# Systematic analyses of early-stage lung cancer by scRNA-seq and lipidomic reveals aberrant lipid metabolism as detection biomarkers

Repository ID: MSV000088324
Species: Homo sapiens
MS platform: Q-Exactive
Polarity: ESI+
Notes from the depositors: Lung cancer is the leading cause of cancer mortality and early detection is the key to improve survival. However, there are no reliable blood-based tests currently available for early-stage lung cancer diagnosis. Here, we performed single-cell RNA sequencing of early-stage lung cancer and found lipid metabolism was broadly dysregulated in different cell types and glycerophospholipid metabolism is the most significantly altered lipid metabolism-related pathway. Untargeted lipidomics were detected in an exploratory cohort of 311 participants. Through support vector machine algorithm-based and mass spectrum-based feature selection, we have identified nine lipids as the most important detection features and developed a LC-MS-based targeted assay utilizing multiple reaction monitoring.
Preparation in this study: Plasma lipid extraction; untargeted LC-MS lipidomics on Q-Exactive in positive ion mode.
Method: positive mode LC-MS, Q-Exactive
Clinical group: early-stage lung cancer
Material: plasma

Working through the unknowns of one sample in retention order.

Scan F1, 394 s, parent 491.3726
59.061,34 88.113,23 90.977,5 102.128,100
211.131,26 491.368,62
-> By mass alone: 102.128 C6H16N+, 88.113 C5H14N+, 59.061 C2H7N2+.

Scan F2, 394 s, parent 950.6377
203.107,18(C13H15O2+) 259.170,100(C17H23O2+) 260.173,11
-> Ion formula probably C56H88NO11+. Confidence 0.51.

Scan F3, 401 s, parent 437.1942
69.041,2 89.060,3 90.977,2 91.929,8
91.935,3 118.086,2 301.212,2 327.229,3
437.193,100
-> By mass alone: 118.086 C5H12NO2+, 89.060 C4H9O2+.
